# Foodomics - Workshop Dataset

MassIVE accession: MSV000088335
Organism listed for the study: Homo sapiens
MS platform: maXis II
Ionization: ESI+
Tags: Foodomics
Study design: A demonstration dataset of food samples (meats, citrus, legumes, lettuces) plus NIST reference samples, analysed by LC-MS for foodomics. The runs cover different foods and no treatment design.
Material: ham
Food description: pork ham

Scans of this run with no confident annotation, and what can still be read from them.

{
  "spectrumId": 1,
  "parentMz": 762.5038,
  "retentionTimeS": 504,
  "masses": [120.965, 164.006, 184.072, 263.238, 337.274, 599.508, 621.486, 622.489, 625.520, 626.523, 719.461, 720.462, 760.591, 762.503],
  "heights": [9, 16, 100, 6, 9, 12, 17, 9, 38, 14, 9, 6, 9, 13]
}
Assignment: Tentative composition C41H74NNaO8P+. Class: Glycerophospholipids. (p = 0.64).
Peak assignments: 164.006 C6H5NaO4+•; 621.486 C37H68NO4P+•; 719.461 C39H69NaO8P+ loss of C2H5N; 762.503 C41H74NNaO8P+ precursor

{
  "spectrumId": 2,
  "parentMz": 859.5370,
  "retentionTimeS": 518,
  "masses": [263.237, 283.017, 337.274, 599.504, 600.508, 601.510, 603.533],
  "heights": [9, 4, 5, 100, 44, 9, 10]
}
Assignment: Composition C45H80O13P+; not identified further.

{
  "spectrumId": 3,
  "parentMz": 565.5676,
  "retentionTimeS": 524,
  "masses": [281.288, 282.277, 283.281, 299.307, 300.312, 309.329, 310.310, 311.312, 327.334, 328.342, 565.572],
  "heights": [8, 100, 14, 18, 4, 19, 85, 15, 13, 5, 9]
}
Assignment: Tentative composition C36H73N2O2+. This spectrum alone may not be enough to confirm it.

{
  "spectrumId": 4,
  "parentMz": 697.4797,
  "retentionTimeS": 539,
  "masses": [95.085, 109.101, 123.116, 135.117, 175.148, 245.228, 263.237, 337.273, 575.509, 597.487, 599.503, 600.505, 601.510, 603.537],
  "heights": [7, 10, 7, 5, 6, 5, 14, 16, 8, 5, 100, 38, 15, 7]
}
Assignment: Tentative composition C39H70O8P+. This scan alone may not settle the call.

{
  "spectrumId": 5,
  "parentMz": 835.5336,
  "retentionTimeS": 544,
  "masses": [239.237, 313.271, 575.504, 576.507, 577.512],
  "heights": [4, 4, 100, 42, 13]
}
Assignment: Composition C43H80O13P+; not identified further.

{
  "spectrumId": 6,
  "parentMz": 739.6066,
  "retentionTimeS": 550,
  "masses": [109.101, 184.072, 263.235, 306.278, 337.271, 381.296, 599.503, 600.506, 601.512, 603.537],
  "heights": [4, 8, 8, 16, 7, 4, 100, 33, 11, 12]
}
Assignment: Composition C42H84NaO8+; not identified further. This scan alone may not settle the call.

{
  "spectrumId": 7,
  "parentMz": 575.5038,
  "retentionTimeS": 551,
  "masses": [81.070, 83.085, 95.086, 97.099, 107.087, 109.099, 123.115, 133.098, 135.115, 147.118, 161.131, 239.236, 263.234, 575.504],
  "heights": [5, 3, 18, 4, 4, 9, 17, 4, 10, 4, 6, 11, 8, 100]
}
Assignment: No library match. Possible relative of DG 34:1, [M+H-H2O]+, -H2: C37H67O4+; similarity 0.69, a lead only. Formula candidates: C37H67O4+ 0.75. Top candidate: [M+H]+ of C37H66O4. If C37H67O4+: assigned ions: 263.234 C18H31O+, 239.236 C16H31O+, 161.131 C12H17+, 135.115 C10H15+, 123.115 C9H15+, 95.086 C7H11+, 83.085 C6H11+.

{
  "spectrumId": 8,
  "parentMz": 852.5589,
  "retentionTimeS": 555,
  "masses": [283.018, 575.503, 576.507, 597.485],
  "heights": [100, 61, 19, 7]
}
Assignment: Tentative composition C43H83NO13P+. (p = 0.54).
Peak assignments: 283.018 C8H12O9P+; 575.503 C40H65NO+•

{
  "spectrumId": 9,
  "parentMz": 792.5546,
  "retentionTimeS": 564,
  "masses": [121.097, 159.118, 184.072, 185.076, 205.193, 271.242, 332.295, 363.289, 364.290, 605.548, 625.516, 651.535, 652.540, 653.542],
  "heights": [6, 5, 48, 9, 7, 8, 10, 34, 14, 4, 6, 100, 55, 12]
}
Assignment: Composition C45H79NO8P+; not identified further. Class: Glycerophospholipids. (p = 1.00).
Peak assignments: 184.072 C5H15NO4P+; 205.193 C15H25+; 605.548 C39H73O4+ loss of C6H6NO4P; 625.516 C41H69O4+ loss of C4H10NO4P; 652.540 C39H75NO4P+ loss of C6H4O4

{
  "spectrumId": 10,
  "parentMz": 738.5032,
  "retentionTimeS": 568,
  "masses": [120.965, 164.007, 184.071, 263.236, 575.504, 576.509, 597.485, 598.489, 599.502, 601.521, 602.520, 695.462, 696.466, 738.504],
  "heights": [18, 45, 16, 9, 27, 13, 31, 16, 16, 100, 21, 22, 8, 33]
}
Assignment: Tentative composition C39H74NNaO8P+.

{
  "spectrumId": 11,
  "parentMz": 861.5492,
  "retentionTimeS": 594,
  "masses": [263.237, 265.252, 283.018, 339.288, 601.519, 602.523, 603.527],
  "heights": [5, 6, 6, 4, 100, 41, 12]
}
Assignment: Tentative composition C45H82O13P+.

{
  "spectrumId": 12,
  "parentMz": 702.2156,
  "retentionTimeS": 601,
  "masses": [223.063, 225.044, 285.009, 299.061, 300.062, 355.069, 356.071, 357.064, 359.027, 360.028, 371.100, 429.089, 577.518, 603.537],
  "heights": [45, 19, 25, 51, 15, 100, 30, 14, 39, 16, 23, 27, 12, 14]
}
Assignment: Likely siloxane background ion. (p = 0.95)

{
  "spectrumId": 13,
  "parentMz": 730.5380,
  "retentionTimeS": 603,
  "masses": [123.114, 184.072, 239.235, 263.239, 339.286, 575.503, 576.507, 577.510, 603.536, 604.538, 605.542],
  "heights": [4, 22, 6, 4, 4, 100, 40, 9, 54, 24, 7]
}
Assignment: Tentative composition C40H77NO8P+. This scan alone may not settle the call. (p = 0.78).
Peak assignments: 184.072 C5H15NO4P+; 239.235 C16H31O+; 339.286 C21H39O3+

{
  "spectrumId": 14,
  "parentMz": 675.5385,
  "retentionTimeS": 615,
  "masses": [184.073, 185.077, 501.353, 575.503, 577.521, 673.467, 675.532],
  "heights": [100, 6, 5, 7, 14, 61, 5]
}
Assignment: Probably SM 32:1;O2, C37H75N2O6P, as [M+H]+. (p = 0.86).
Peak assignments: 184.073 C5H15NO4P+; 675.532 C37H76N2O6P+ precursor

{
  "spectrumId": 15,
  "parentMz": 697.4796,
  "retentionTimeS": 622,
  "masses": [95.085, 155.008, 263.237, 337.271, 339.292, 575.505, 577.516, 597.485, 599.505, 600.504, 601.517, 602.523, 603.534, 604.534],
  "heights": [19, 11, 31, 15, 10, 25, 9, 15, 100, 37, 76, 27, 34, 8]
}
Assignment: Composition C39H70O8P+; not identified further.

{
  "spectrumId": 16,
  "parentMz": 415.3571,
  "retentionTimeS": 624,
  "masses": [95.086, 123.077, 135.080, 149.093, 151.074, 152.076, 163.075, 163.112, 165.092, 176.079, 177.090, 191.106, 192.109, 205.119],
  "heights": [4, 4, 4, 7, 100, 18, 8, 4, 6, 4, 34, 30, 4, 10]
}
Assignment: Tentative composition C28H47O2+. Class: Prenol lipids. (p = 0.87).
Peak assignments: 95.086 C7H11+; 135.080 C9H11O+; 151.074 C9H11O2+; 163.075 C10H11O2+; 177.090 C11H13O2+; 191.106 C12H15O2+
Ranked candidates for C28H46O2 [M+H]+: 28% CC(C)=CCCC(C)CCCC(C)CCCC1(C)CCc2cc(O)c(C)c(C)c2O1; 13% CC(C)=CCCC(C)CCCC(C)CCCC1(C)CCc2c(C)c(O)cc(C)c2O1; 59% not listed

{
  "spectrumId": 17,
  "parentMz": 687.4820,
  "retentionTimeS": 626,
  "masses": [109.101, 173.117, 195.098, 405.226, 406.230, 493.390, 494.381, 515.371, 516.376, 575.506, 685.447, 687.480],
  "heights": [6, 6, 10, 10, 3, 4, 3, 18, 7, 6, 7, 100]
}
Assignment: Tentative composition C39H68NaO8+.
Peak assignments: 109.101 C8H13+; 173.117 C9H17O3+; 195.098 C9H16NaO3+; 405.226 C23H33O6+; 515.371 C32H51O5+ loss of C7H17NaO3; 687.480 C39H68NaO8+ precursor

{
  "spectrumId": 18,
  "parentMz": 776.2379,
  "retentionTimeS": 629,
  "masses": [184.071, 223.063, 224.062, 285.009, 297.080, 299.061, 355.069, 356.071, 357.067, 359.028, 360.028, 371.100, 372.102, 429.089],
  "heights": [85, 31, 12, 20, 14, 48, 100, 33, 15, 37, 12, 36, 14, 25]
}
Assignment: Likely siloxane background ion. (p = 0.95)

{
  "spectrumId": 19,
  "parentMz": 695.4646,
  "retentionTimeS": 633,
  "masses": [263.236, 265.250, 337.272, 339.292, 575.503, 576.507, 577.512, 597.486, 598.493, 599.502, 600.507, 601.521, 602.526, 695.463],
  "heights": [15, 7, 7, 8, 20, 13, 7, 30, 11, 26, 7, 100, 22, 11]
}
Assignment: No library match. No confident formula. Mass differences fit H3PO4 to 597.486.

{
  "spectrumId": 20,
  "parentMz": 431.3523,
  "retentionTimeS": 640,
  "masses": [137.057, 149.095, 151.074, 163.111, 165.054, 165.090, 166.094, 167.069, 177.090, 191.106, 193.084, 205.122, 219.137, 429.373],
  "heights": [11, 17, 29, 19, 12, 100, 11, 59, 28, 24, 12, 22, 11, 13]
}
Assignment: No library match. Formula candidates: C28H47O3+ 0.84. If C28H47O3+: fragments: 219.137 C14H19O2+, 205.122 C13H17O2+, 193.084 C11H13O3+, 191.106 C12H15O2+, 177.090 C11H13O2+, 167.069 C9H11O3+, 165.090 C10H13O2+, 165.054 C9H9O3+, 163.111 C11H15O+, 151.074 C9H11O2+, 149.095 C10H13O+.

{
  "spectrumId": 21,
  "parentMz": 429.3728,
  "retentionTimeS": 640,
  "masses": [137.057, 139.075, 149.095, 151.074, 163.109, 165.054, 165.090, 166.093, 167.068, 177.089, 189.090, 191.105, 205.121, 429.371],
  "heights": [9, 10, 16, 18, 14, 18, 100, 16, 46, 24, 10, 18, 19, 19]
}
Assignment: Tentative composition C29H49O2+. (p = 0.58).
Peak assignments: 149.095 C10H13O+; 151.074 C9H11O2+; 165.090 C10H13O2+; 177.089 C11H13O2+; 189.090 C12H13O2+; 191.105 C12H15O2+; 205.121 C13H17O2+; 429.371 C29H49O2+ precursor
Ranked candidates: 30% Cc1c(C)c2c(c(C)c1O)C=CC(C)(CCCC(C)CCCC(C)CCCC(C)C)O2 as [M+H]+; 7% Tocopherylquinone, CC1=C(C)C(=O)C(CCC(C)(O)CCCC(C)CCCC(C)CCCC(C)C)=C(C)C1=O as [M+H-H2O]+; 63% not listed

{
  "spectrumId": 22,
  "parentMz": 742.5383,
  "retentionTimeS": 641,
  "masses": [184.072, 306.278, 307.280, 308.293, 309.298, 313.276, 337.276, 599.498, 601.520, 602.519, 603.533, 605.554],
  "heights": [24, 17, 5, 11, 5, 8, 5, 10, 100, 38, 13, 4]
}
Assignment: Composition C41H77NO8P+; not identified further.

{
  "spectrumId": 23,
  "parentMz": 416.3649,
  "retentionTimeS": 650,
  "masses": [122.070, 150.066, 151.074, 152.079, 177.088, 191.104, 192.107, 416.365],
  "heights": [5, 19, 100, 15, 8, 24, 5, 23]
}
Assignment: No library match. Formula candidates: C24H51NO2P+ 0.18.

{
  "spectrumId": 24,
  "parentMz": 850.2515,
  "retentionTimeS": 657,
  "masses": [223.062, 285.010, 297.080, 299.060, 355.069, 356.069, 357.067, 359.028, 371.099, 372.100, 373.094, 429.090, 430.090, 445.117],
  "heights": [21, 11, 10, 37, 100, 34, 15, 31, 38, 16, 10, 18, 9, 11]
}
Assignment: Likely siloxane background ion. (p = 0.95)

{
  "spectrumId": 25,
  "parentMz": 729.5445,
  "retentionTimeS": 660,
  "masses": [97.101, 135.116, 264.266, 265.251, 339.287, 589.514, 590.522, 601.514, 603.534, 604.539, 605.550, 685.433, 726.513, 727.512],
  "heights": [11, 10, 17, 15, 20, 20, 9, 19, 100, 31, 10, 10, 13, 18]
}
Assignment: Composition C41H78O8P+; not identified further.

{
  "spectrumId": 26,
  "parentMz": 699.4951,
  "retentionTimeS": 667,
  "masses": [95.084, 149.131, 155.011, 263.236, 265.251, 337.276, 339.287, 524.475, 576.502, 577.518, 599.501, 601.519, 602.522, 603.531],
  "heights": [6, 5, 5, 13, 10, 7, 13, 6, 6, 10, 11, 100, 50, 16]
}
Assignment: Composition C39H72O8P+; not identified further. Class: Glycerophospholipids. (p = 0.97).
Peak assignments: 95.084 C7H11+; 149.131 C11H17+; 263.236 C18H31O+; 265.251 C18H33O+; 339.287 C21H39O3+; 577.518 C37H69O4+ loss of C2H3O4P; 599.501 C39H67O4+ loss of H5O4P; 602.522 C39H70O4+•; 603.531 C39H71O4+ loss of HO4P

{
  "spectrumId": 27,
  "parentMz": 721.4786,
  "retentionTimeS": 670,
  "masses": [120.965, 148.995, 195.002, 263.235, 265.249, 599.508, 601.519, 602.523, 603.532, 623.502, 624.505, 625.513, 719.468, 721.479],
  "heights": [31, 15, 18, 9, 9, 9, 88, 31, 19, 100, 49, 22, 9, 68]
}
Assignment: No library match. No confident formula.

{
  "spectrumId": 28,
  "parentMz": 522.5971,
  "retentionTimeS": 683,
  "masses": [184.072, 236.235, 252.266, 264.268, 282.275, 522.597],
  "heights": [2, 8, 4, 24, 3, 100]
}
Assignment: Composition C36H76N+; not identified further.

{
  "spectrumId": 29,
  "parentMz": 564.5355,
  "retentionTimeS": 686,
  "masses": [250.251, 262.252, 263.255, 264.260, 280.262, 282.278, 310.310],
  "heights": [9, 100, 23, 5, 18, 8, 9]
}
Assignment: A weak lead: Cer 36:2;O2, C36H69NO3, [M+H]+. (p = 0.68).
Peak assignments: 250.251 C17H32N+; 262.252 C18H32N+; 280.262 C18H34NO+; 282.278 C18H36NO+

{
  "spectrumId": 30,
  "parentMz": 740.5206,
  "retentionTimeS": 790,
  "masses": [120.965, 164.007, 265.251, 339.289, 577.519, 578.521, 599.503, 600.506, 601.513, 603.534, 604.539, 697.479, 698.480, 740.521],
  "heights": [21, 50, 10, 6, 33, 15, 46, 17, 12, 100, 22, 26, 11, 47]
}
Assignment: Ion C41H75NO8P+, likely [M+H]+ of C41H74NO8P; structure open. Class: Glycerophospholipids. This scan alone may not settle the call. (p = 0.88).
Peak assignments: 265.251 C18H33O+; 577.519 C40H67NO+•; 601.513 C39H69O4+ loss of C2H6NO4P; 603.534 C39H71O4+ loss of C2H4NO4P; 697.479 C39H70O8P+ loss of C2H5N; 698.480 C39H71O8P+•; 740.521 C41H75NO8P+ precursor

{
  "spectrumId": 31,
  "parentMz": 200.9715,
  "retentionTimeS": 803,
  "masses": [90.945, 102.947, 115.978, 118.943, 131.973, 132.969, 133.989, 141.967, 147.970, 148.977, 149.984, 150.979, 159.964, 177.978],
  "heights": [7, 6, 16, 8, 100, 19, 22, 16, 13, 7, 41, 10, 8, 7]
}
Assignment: Likely inorganic or metal-containing ion. (p = 0.80)
